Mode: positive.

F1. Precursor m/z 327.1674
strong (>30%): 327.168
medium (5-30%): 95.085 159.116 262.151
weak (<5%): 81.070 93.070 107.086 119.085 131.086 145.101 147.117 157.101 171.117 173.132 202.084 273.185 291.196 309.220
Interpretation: Small ions: 173.132 C13H17+, 171.117 C13H15+, 159.116 C12H15+, 157.101 C12H13+, 147.117 C11H15+, 145.101 C11H13+, 131.086 C10H11+, 119.085 C9H11+, 107.086 C8H11+, 95.085 C7H11+, 93.070 C7H9+, 81.070 C6H9+. No formula scored well. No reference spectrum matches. Elutes at 3.9 min.

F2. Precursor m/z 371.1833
strong (>30%): 145.101 [C11H13+] 353.248
medium (5-30%): 81.070 [C6H9+] 93.070 [C7H9+] 95.086 [C7H11+] 107.086 [C8H11+] 121.101 [C9H13+] 147.117 [C11H15+] 157.101 [C12H13+] 159.117 [C12H15+] 171.117 [C13H15+] 183.117 [C14H15+] 185.132 [C14H17+] 197.133 [C15H17+] 211.148 [C16H19+] 335.237 353.178 371.189
Interpretation: Tentative composition C20H28NaO5+. Estimated probability 0.65. Elutes at 4.0 min.

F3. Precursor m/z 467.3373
strong (>30%): 81.070 [C6H9+] 83.086 [C6H11+] 93.070 [C7H9+] 95.085 [C7H11+] 107.086 [C8H11+] 109.101 [C8H13+] 119.086 [C9H11+] 121.101 [C9H13+] 125.096 [C8H13O+] 133.101 [C10H13+] 139.050 145.101 [C11H13+] 147.117 [C11H15+] 159.117 [C12H15+] 377.285 [C27H37O+] 395.294 [C27H39O2+] 413.305 [C27H41O3+] 431.317 [C27H43O4+]
Interpretation: Tentative composition C27H47O6+. Estimated probability 0.50. Elutes at 4.1 min.

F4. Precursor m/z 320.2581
strong (>30%): 91.054 [C7H7+] 320.258 [C20H34NO2+ (precursor)]
medium (5-30%): 58.066 [C3H8N+] 81.070 [C6H9+] 95.085 [C7H11+] 109.101 [C8H13+] 121.101 [C9H13+] 133.101 [C10H13+] 150.091 [C9H12NO+] 165.091 [C10H13O2+] 168.101 [C9H14NO2+] 198.893 228.195 [C13H26NO2+] 240.123 301.214
weak (<5%): 59.990 66.065
Interpretation: C20H34NO2+; most likely C20H34NO2 as [M]+. No structure assigned. Estimated probability 0.83. Elutes at 4.1 min.
Possible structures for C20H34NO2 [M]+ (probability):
  C[N+](C)(CCCCCCCCCCC(=O)O)Cc1ccccc1 (in silico) (0.20)
  not listed (0.80)

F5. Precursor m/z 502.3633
strong (>30%): 84.081 [C5H10N+] 467.328 [C29H43N2O3+] 485.339 [C29H45N2O4+] 502.363 [C29H48N3O4+ (precursor)]
medium (5-30%): 109.101 [C8H13+] 168.103 [C9H14NO2+] 412.294 [C25H38N3O2+] 413.298 425.316 [C27H41N2O2+] 430.302 437.316 [C28H41N2O2+] 443.326 [C27H43N2O3+] 461.214 461.336 [C27H45N2O4+] 479.228 483.312 484.360 486.334 [C28H44N3O4+]
Interpretation: Tentative composition C29H48N3O4+. Estimated probability 0.71. Elutes at 4.2 min.

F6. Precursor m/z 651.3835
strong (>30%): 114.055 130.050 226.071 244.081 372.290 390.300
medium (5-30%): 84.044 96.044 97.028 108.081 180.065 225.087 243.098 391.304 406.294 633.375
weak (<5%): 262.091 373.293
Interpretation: Small ions: 130.050 C5H8NO3+, 114.055 C5H8NO2+, 108.081 C7H10N+, 97.028 C5H5O2+, 96.044 C5H6NO+, 84.044 C4H6NO+. Formula candidates: C34H55N2O10+ (97% of fragment height). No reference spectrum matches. Elutes at 4.2 min.

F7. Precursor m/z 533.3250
strong (>30%): 337.252 462.267 [C26H40NO4S+] 465.253 [C25H39NO5S+•]
medium (5-30%): 81.070 [C6H9+] 109.101 [C8H13+] 119.085 [C9H11+] 126.022 [C2H8NO3S+] 159.117 [C12H15+] 209.133 213.165 [C16H21+] 227.144 [C16H19O+] 319.240 [C16H35N2O2S+] 338.254 411.220 429.231 [C22H37O6S+] 447.244 [C25H37NO4S+•] 463.271 480.278 [C26H42NO5S+]
Interpretation: Likely Taurocholic acid, CC(CCC(=O)NCCS(=O)(=O)O)C1CCC2C3C(O)CC4CC(O)CCC4(C)C3CC(O)C12C or a close isomer (C26H45NO7S, [M+NH4]+). Class: Steroids and steroid derivatives. Estimated probability 0.89. Elutes at 4.2 min.

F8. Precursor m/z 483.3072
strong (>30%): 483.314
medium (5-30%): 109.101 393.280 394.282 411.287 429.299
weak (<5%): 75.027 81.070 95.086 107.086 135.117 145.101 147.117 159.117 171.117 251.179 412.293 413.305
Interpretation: Small ions: 171.117 C13H15+, 159.117 C12H15+, 147.117 C11H15+, 145.101 C11H13+, 135.117 C10H15+, 109.101 C8H13+, 107.086 C8H11+, 95.086 C7H11+, 81.070 C6H9+. No formula scored well. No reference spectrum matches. Elutes at 4.4 min.

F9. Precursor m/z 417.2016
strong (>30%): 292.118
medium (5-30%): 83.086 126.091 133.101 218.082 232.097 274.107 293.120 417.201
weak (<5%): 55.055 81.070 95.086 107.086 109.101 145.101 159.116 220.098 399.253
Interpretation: Formula candidates: C22H29N2O6+ (85% of fragment height). Top candidate: [M+H]+ of C22H28N2O6. Under C22H29N2O6+: assigned ions: 292.118 C15H18NO5+, 274.107 C15H16NO4+, 232.097 C13H14NO3+, 220.098 C12H14NO3+, 218.082 C12H12NO3+, 159.116 C12H15+, 145.101 C11H13+, 133.101 C10H13+, 126.091 C7H12NO+, 109.101 C8H13+, 107.086 C8H11+, 95.086 C7H11+, 83.086 C6H11+, 55.055 C4H7+. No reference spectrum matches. Elutes at 4.4 min.

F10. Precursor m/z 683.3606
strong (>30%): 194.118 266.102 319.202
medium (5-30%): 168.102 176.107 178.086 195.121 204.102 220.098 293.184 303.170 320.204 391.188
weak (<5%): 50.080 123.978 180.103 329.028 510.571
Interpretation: No formula scored well. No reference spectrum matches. Elutes at 4.5 min.

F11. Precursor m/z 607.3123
strong (>30%): 140.068 166.086 [C9H12NO2+] 180.102 [C10H14NO2+]
medium (5-30%): 74.097 [C4H12N+] 148.076 [C9H10NO+] 161.133 [C12H17+] 182.864 209.807 271.917 291.170 [C16H23N2O3+] 301.154 [C17H21N2O3+] 407.022 589.397 607.309 [C33H43N4O7+ (precursor)]
weak (<5%): 50.938 51.914
Interpretation: Tentative composition C33H43N4O7+. Class: Tetrapyrroles and derivatives. A better scan would help confirm this. Estimated probability 0.87. Elutes at 4.5 min.

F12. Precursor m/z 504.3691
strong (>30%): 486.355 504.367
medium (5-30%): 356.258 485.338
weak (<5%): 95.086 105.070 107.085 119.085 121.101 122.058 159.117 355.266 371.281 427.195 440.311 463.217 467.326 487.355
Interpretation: Small ions: 159.117 C12H15+, 121.101 C9H13+, 119.085 C9H11+, 107.085 C8H11+, 105.070 C8H9+, 95.086 C7H11+. No formula scored well. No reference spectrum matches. Elutes at 4.5 min.

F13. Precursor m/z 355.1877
strong (>30%): 81.070 [C6H9+] 159.117 [C12H15+] 161.132 [C12H17+] 337.178 [C20H26NaO3+] 355.188 [C20H28NaO4+ (precursor)]
medium (5-30%): 93.070 [C7H9+] 95.086 [C7H11+] 105.070 [C8H9+] 107.086 [C8H11+] 121.101 [C9H13+] 131.086 [C10H11+] 133.101 [C10H13+] 135.116 [C10H15+] 145.101 [C11H13+] 147.117 [C11H15+] 199.148 [C15H19+] 213.164 [C16H21+] 337.253
Interpretation: C20H28NaO4+; most likely C20H28O4 as [M+Na]+. No structure assigned. Estimated probability 0.78. Elutes at 4.6 min.

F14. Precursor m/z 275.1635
strong (>30%): 223.117 229.159 [C16H21O+] 275.164 [C17H23O3+ (precursor)]
medium (5-30%): 107.049 [C7H7O+] 133.065 [C9H9O+] 147.081 [C10H11O+] 173.096 [C12H13O+] 214.111 232.122
weak (<5%): 81.070 [C6H9+] 95.086 [C7H11+] 97.065 [C6H9O+] 107.086 [C8H11+] 109.101 [C8H13+] 119.086 [C9H11+] 121.101 [C9H13+] 210.951 222.109
Interpretation: C17H23O3+; most likely C17H22O3 as [M+H]+. No structure assigned. Estimated probability 0.92. Elutes at 4.6 min.
Possible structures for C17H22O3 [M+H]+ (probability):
  Podocarpic acid, CC1(C(=O)O)CCCC2(C)c3cc(O)ccc3CCC12 (0.45)
  13-Hydroxy-8,11,13-podocarpatrien-18-oic acid, CC1(C(=O)O)CCCC2(C)c3ccc(O)cc3CCC12 (0.13)
  CC12CCC(=O)C=C1CCC1C2=CCCC1(C)C(=O)O (0.05)
  not listed (0.37)

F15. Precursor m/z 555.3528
strong (>30%): 81.070 [C6H9+] 357.279 [C24H37O2+]
medium (5-30%): 85.028 [C4H5O2+] 95.086 [C7H11+] 107.085 [C8H11+] 109.101 [C8H13+] 121.101 [C9H13+] 133.101 [C10H13+] 135.117 [C10H15+] 147.117 [C11H15+] 149.132 [C11H17+] 153.041 161.132 [C12H17+] 215.180 [C16H23+] 221.154 [C14H21O2+] 275.200 [C18H27O2+] 358.282
weak (<5%): 201.164 [C15H21+]
Interpretation: C30H51O9+; most likely C30H50O9 as [M+H]+. No structure assigned. Class: Steroids and steroid derivatives. Estimated probability 0.96. Elutes at 4.7 min.
Possible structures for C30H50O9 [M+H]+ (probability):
  CC(CCC(=O)O)C1CCC2C3CC(OC4OC(CO)C(O)C(O)C4O)C4CC(O)CCC4(C)C3CCC12C (0.10)
  CC(CCC(=O)O)C1CCC2C3CCC4CC(OC5OC(CO)C(O)C(O)C5O)CCC4(C)C3CC(O)C12C (0.05)
  not listed (0.85)

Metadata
Sample origin: Rattus norvegicus
Instrument: maXis
Method: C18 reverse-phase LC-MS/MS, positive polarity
Material: feces
Dataset: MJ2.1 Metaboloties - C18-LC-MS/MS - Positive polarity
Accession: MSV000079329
